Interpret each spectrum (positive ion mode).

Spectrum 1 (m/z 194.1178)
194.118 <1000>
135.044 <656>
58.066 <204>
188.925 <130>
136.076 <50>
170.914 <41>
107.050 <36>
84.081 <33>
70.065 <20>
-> Tentatively (4-carboxyphenyl)methyl-trimethylazanium, C[N+](C)(C)Cc1ccc(C(=O)O)cc1 or a related isomer (C11H16NO2, [M]+). Retention time: 38 s.
Peak formulas, by exact mass: 194.118: C11H16NO2+ (precursor); 136.076: C8H10NO+; 135.044: C8H7O2+; 107.050: C7H7O+; 84.081: C5H10N+; 58.066: C3H8N+
Possible structures for C11H16NO2 [M]+ (probability): (4-carboxyphenyl)methyl-trimethylazanium, C[N+](C)(C)Cc1ccc(C(=O)O)cc1: 0.42; (3-carboxyphenyl)methyl-trimethylazanium, C[N+](C)(C)Cc1cccc(C(=O)O)c1: 0.03; none of these: 0.55

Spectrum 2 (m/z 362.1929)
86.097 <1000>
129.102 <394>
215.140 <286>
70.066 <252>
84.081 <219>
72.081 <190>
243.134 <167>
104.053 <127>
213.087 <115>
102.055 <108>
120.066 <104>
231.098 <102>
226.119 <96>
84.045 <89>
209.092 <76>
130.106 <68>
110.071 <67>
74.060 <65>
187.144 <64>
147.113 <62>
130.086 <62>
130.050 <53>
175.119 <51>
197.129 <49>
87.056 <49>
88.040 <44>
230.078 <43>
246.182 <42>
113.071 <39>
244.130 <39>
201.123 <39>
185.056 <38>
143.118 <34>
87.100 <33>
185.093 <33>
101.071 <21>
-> C15H28N3O7+; most likely C15H27N3O7 as [M+H]+. No structure assigned. Retention time: 38 s.
Peak formulas, by exact mass: 246.182: C11H24N3O3+; 243.134: C11H19N2O4+; 231.098: C9H15N2O5+; 230.078: C8H12N3O5+; 226.119: C10H16N3O3+; 215.140: C10H19N2O3+; 213.087: C9H13N2O4+; 197.129: C10H17N2O2+; 187.144: C9H19N2O2+; 147.113: C6H15N2O2+; 130.086: C6H12NO2+; 130.050: C5H8NO3+; 120.066: C4H10NO3+; 110.071: C5H8N3+; 102.055: C4H8NO2+; 88.040: C3H6NO2+; 87.056: C3H7N2O+; 86.097: C5H12N+; 84.081: C5H10N+; 84.045: C4H6NO+; 74.060: C3H8NO+; 72.081: C4H10N+; 70.066: C4H8N+

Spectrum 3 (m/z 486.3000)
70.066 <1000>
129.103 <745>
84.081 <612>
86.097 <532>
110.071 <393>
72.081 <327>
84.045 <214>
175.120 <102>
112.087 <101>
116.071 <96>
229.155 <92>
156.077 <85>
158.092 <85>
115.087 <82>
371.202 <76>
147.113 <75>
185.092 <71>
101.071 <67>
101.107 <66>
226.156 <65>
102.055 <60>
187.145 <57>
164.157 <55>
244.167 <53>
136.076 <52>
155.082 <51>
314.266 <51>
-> By mass alone: 158.092 C6H12N3O2+, 155.082 C7H11N2O2+, 147.113 C6H15N2O2+, 136.076 C8H10NO+, 116.071 C5H10NO2+, 115.087 C5H11N2O+, 112.087 C5H10N3+, 110.071 C5H8N3+, 102.055 C4H8NO2+, 101.107 C5H13N2+, 101.071 C4H9N2O+, 86.097 C5H12N+, 84.081 C5H10N+, 84.045 C4H6NO+, 72.081 C4H10N+, 70.066 C4H8N+. Commonly read as 110.071 (histidine immonium), 86.097 (leucine or isoleucine immonium), 84.081 (lysine or pipecolate immonium), though other structures fit. Tentative formulas, best first: C24H44N3O5S+ 0.46. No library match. Retention time: 39 s.

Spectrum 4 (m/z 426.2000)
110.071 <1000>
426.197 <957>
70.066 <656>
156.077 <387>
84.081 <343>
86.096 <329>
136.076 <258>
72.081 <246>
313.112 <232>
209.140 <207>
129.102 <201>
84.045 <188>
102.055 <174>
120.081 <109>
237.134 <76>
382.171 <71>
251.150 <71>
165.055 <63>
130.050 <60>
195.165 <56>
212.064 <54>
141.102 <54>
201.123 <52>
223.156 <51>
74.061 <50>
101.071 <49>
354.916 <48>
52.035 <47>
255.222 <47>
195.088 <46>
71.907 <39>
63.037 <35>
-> By mass alone: 156.077 C6H10N3O2+, 136.076 C8H10NO+, 130.050 C5H8NO3+, 120.081 C8H10N+, 110.071 C5H8N3+, 102.055 C4H8NO2+, 86.096 C5H12N+, 84.081 C5H10N+, 84.045 C4H6NO+, 72.081 C4H10N+, 70.066 C4H8N+. Commonly read as 136.076 (tyrosine immonium), 110.071 (histidine immonium), 86.096 (leucine or isoleucine immonium), though other structures fit. Formula: undetermined. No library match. Retention time: 40 s.

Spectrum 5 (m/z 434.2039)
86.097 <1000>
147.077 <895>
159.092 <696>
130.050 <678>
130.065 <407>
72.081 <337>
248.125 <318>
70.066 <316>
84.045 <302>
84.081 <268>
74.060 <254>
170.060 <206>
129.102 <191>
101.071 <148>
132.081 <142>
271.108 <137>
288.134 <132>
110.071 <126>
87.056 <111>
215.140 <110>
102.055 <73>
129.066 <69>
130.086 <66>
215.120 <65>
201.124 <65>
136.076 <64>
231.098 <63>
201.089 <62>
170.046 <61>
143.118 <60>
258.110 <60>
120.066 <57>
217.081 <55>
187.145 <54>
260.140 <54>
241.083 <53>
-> [M+H]+ of C20H27N5O6; probably CC(O)C(NC(=O)C(N)Cc1c[nH]c2ccccc12)C(=O)NC(CCC(N)=O)C(=O)O or a near isomer. Likely class: Polypeptides. Retention time: 40 s.
Peak formulas, by exact mass: 288.134: C15H18N3O3+; 271.108: C15H15N2O3+; 260.140: C14H18N3O2+; 248.125: C9H18N3O5+; 241.083: C10H13N2O5+; 231.098: C9H15N2O5+; 215.140: C10H19N2O3+; 201.124: C9H17N2O3+; 187.145: C9H19N2O2+; 170.060: C11H8NO+; 159.092: C10H11N2+; 147.077: C5H11N2O3+; 143.118: C7H15N2O+; 136.076: C8H10NO+; 132.081: C9H10N+; 130.086: C6H12NO2+; 130.065: C9H8N+; 130.050: C5H8NO3+; 129.066: C5H9N2O2+; 120.066: C4H10NO3+; 110.071: C5H8N3+; 102.055: C4H8NO2+; 101.071: C4H9N2O+; 87.056: C3H7N2O+; 86.097: C5H12N+; 84.081: C5H10N+; 84.045: C4H6NO+; 74.060: C3H8NO+; 72.081: C4H10N+; 70.066: C4H8N+
Possible structures for C20H27N5O6 [M+H]+ (probability): CC(O)C(NC(=O)C(N)Cc1c[nH]c2ccccc12)C(=O)NC(CCC(N)=O)C(=O)O: 0.74; none of these: 0.26

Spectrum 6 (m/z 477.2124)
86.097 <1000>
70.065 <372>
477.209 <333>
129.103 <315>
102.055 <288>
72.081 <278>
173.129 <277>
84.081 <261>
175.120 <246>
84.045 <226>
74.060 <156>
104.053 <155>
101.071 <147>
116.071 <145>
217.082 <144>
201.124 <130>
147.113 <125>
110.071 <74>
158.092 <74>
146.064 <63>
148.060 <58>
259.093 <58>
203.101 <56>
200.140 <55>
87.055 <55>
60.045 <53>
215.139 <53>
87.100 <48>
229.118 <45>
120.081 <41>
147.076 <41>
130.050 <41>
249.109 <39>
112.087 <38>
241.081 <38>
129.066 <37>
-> C18H33N6O7S+; most likely C18H32N6O7S as [M+H]+. No structure assigned. This scan alone may not settle the call. Retention time: 40 s.
Peak formulas, by exact mass: 477.209: C18H33N6O7S+ (precursor); 229.118: C10H17N2O4+; 217.082: C8H13N2O5+; 215.139: C10H19N2O3+; 201.124: C9H17N2O3+; 200.140: C9H18N3O2+; 175.120: C6H15N4O2+; 173.129: C8H17N2O2+; 158.092: C6H12N3O2+; 148.060: C5H10NO4+; 147.113: C6H15N2O2+; 147.076: C5H11N2O3+; 146.064: C6H12NOS+; 130.050: C5H8NO3+; 120.081: C8H10N+; 116.071: C5H10NO2+; 110.071: C5H8N3+; 104.053: C4H10NS+; 102.055: C4H8NO2+; 101.071: C4H9N2O+; 87.055: C3H7N2O+; 86.097: C5H12N+; 84.081: C5H10N+; 84.045: C4H6NO+; 74.060: C3H8NO+; 72.081: C4H10N+; 70.065: C4H8N+; 60.045: C2H6NO+

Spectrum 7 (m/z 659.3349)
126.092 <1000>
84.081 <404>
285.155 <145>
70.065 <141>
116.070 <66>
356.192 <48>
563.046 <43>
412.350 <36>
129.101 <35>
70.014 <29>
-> Ion formula probably C27H47N8O11+. This scan alone may not settle the call. Retention time: 41 s.
Peak formulas, by exact mass: 126.092: C7H12NO+; 116.070: C5H10NO2+; 84.081: C5H10N+; 70.065: C4H8N+

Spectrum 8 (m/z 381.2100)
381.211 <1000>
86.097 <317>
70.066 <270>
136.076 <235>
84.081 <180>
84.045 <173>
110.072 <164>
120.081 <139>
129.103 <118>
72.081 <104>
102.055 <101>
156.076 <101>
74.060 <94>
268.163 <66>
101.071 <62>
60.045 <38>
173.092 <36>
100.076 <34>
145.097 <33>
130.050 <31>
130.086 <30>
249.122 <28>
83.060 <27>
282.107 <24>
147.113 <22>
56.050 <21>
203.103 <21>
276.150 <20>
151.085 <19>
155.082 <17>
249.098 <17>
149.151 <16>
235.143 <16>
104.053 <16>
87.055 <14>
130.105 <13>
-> Ion formula probably C16H30N4NaO5+. This ion alone may not settle the call. Retention time: 41 s.
Peak formulas, by exact mass: 381.211: C16H30N4NaO5+ (precursor); 282.107: C10H17N3NaO5+; 268.163: C11H23N3NaO3+; 249.122: C11H18N2NaO3+; 235.143: C11H20N2NaO2+; 203.103: C8H15N2O4+; 173.092: C7H13N2O3+; 156.076: C6H10N3O2+; 155.082: C7H11N2O2+; 151.085: C6H12N2NaO+; 147.113: C6H15N2O2+; 145.097: C6H13N2O2+; 136.076: C8H10NO+; 130.086: C6H12NO2+; 130.050: C5H8NO3+; 120.081: C8H10N+; 110.072: C5H8N3+; 102.055: C4H8NO2+; 101.071: C4H9N2O+; 100.076: C5H10NO+; 87.055: C3H7N2O+; 86.097: C5H12N+; 84.081: C5H10N+; 84.045: C4H6NO+; 83.060: C4H7N2+; 74.060: C3H8NO+; 72.081: C4H10N+; 70.066: C4H8N+; 60.045: C2H6NO+; 56.050: C3H6N+

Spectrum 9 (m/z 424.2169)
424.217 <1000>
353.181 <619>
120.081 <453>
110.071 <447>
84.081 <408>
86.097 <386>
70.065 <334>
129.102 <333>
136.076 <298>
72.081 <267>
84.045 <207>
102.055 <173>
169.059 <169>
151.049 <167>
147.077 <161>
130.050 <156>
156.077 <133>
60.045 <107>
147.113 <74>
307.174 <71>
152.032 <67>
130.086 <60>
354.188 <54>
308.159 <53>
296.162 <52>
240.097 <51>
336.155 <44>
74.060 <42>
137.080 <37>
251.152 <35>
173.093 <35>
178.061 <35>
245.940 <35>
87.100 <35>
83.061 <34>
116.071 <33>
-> C17H31N5NaO6+; most likely C17H31N5O6 as [M+Na]+. No structure assigned. This scan alone may not settle the call. Retention time: 42 s.
Peak formulas, by exact mass: 424.217: C17H31N5NaO6+ (precursor); 353.181: C14H26N4NaO5+; 308.159: C13H23N3NaO4+; 307.174: C13H24N4NaO3+; 296.162: C14H22N3O4+; 240.097: C10H14N3O4+; 178.061: C8H8N3O2+; 173.093: C7H13N2O3+; 169.059: C5H10N2NaO3+; 156.077: C6H10N3O2+; 152.032: C5H7NNaO3+; 151.049: C5H8N2NaO2+; 147.113: C6H15N2O2+; 147.077: C5H11N2O3+; 136.076: C8H10NO+; 130.086: C6H12NO2+; 130.050: C5H8NO3+; 120.081: C8H10N+; 116.071: C5H10NO2+; 110.071: C5H8N3+; 102.055: C4H8NO2+; 86.097: C5H12N+; 84.081: C5H10N+; 84.045: C4H6NO+; 83.061: C4H7N2+; 74.060: C3H8NO+; 72.081: C4H10N+; 70.065: C4H8N+; 60.045: C2H6NO+
Possible structures for C17H31N5O6 [M+Na]+ (probability): CCC(C)C(NC(=O)C(C)NC(=O)C(N)CCC(N)=O)C(=O)NC(C)C(=O)O (in silico): 0.11; CC(C)CC(NC(=O)C(C)NC(=O)C(N)CCC(N)=O)C(=O)NC(C)C(=O)O (in silico): 0.04; none of these: 0.85

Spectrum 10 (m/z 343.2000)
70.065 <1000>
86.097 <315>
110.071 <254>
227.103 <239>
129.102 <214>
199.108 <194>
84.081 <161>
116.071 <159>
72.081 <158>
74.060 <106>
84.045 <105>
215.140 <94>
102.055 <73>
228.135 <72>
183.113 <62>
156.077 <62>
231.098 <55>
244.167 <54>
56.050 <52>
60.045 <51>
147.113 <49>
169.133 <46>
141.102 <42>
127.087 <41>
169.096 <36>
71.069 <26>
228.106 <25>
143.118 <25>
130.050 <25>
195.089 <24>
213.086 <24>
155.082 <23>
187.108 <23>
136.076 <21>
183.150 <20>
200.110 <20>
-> By mass alone: 116.071 C5H10NO2+, 110.071 C5H8N3+, 102.055 C4H8NO2+, 86.097 C5H12N+, 84.081 C5H10N+, 84.045 C4H6NO+, 74.060 C3H8NO+, 72.081 C4H10N+, 70.065 C4H8N+, 60.045 C2H6NO+, 56.050 C3H6N+. Commonly read as 110.071 (histidine immonium), 86.097 (leucine or isoleucine immonium), 84.081 (lysine or pipecolate immonium), though other structures fit. Formula: undetermined. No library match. Retention time: 42 s.

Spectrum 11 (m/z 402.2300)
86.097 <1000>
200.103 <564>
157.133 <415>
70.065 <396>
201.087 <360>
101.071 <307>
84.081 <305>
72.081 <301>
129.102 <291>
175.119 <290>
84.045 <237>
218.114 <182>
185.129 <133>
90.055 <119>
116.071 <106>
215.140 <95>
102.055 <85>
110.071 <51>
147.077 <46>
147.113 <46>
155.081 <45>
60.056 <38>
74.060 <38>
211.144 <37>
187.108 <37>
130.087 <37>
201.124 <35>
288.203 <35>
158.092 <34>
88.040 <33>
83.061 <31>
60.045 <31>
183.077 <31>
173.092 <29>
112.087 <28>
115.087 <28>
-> By mass alone: 116.071 C5H10NO2+, 110.071 C5H8N3+, 102.055 C4H8NO2+, 101.071 C4H9N2O+, 90.055 C3H8NO2+, 86.097 C5H12N+, 84.081 C5H10N+, 84.045 C4H6NO+, 72.081 C4H10N+, 70.065 C4H8N+. Commonly read as 86.097 (leucine or isoleucine immonium), 84.081 (lysine or pipecolate immonium), 84.045 (glutamate or glutamine fragment), though other structures fit. Formula: undetermined. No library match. Retention time: 42 s.

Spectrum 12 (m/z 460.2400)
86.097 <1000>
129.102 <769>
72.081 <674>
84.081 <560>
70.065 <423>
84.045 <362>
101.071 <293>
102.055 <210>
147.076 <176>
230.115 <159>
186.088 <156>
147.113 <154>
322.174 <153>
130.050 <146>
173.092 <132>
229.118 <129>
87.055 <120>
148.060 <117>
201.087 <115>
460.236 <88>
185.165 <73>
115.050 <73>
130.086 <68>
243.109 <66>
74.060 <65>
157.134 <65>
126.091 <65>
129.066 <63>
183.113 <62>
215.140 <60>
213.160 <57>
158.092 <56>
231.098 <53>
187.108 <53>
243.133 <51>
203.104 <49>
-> C19H34N5O8+; most likely C19H33N5O8 as [M+H]+. No structure assigned. Retention time: 43 s.
Peak formulas, by exact mass: 460.236: C19H34N5O8+ (precursor); 231.098: C9H15N2O5+; 230.115: C9H16N3O4+; 229.118: C10H17N2O4+; 215.140: C10H19N2O3+; 213.160: C11H21N2O2+; 201.087: C8H13N2O4+; 187.108: C8H15N2O3+; 186.088: C7H12N3O3+; 185.165: C10H21N2O+; 183.113: C9H15N2O2+; 173.092: C7H13N2O3+; 158.092: C6H12N3O2+; 157.134: C8H17N2O+; 148.060: C5H10NO4+; 147.113: C6H15N2O2+; 147.076: C5H11N2O3+; 130.086: C6H12NO2+; 130.050: C5H8NO3+; 129.066: C5H9N2O2+; 126.091: C7H12NO+; 115.050: C4H7N2O2+; 102.055: C4H8NO2+; 101.071: C4H9N2O+; 87.055: C3H7N2O+; 86.097: C5H12N+; 84.081: C5H10N+; 84.045: C4H6NO+; 74.060: C3H8NO+; 72.081: C4H10N+; 70.065: C4H8N+

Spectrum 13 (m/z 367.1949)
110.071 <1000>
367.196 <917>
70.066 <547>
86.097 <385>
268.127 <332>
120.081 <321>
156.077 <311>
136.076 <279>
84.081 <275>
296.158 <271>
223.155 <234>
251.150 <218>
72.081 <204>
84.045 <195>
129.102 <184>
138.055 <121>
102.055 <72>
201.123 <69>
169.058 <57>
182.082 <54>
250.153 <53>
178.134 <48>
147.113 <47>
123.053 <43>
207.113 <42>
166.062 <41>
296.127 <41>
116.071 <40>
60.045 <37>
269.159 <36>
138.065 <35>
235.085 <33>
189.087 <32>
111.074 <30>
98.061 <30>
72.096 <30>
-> C15H28N4NaO5+; most likely C15H28N4O5 as [M+Na]+. No structure assigned. This ion alone may not settle the call. Retention time: 43 s.
Peak formulas, by exact mass: 367.196: C15H28N4NaO5+ (precursor); 296.158: C12H23N3NaO4+; 268.127: C10H19N3NaO4+; 251.150: C12H19N4O2+; 250.153: C11H21N3NaO2+; 207.113: C11H15N2O2+; 201.123: C9H17N2O3+; 182.082: C9H12NO3+; 178.134: C10H16N3+; 169.058: C5H10N2NaO3+; 166.062: C7H8N3O2+; 156.077: C6H10N3O2+; 147.113: C6H15N2O2+; 138.055: C7H8NO2+; 136.076: C8H10NO+; 123.053: C4H8N2NaO+; 120.081: C8H10N+; 110.071: C5H8N3+; 102.055: C4H8NO2+; 86.097: C5H12N+; 84.081: C5H10N+; 84.045: C4H6NO+; 72.081: C4H10N+; 70.066: C4H8N+

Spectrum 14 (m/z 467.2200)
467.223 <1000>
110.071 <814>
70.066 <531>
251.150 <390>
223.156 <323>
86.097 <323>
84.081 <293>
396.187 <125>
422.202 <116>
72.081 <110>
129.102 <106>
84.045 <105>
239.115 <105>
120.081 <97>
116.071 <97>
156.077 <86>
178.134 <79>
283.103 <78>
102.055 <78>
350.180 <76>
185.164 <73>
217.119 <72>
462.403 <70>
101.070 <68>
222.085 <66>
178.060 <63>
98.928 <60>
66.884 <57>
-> By mass alone: 156.077 C6H10N3O2+, 120.081 C8H10N+, 116.071 C5H10NO2+, 110.071 C5H8N3+, 102.055 C4H8NO2+, 101.070 C4H9N2O+, 86.097 C5H12N+, 84.081 C5H10N+, 84.045 C4H6NO+, 72.081 C4H10N+, 70.066 C4H8N+. Commonly read as 110.071 (histidine immonium), 86.097 (leucine or isoleucine immonium), 84.081 (lysine or pipecolate immonium), though other structures fit. Formula: undetermined. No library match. Retention time: 44 s.

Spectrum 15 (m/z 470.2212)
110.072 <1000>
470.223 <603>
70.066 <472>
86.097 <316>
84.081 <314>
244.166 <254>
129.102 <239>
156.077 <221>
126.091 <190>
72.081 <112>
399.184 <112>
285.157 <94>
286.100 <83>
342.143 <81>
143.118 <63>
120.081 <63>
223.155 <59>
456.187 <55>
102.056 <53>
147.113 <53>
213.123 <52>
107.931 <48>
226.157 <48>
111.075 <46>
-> By mass alone: 156.077 C6H10N3O2+, 147.113 C6H15N2O2+, 143.118 C7H15N2O+, 120.081 C8H10N+, 110.072 C5H8N3+, 102.056 C4H8NO2+, 86.097 C5H12N+, 84.081 C5H10N+, 72.081 C4H10N+, 70.066 C4H8N+. Commonly read as 110.072 (histidine immonium), 86.097 (leucine or isoleucine immonium), 84.081 (lysine or pipecolate immonium), though other structures fit. Formula: undetermined. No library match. Retention time: 44 s.

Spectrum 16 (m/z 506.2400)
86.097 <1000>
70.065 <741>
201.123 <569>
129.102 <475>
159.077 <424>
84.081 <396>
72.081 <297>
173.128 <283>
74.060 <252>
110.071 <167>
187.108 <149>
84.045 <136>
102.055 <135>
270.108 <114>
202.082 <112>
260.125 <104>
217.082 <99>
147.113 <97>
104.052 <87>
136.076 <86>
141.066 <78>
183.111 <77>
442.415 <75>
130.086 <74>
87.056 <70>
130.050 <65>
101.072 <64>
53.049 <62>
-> By mass alone: 159.077 C6H11N2O3+, 147.113 C6H15N2O2+, 141.066 C6H9N2O2+, 136.076 C8H10NO+, 130.086 C6H12NO2+, 130.050 C5H8NO3+, 110.071 C5H8N3+, 102.055 C4H8NO2+, 87.056 C3H7N2O+, 86.097 C5H12N+, 84.081 C5H10N+, 84.045 C4H6NO+, 74.060 C3H8NO+, 72.081 C4H10N+, 70.065 C4H8N+. Commonly read as 110.071 (histidine immonium), 86.097 (leucine or isoleucine immonium), 84.081 (lysine or pipecolate immonium), though other structures fit. Tentative formulas, best first: C27H32N5O5+ 0.09. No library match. Retention time: 44 s.

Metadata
Sample origin: Mus musculus
Instrument: Q Exactive
Preparation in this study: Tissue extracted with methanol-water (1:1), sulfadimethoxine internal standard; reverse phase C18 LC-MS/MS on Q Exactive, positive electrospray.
Material: jejunum
Method: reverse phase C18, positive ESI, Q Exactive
Extract: methanol-water (1:1)
Data set: ABX 3D Mouse Plates 1-16
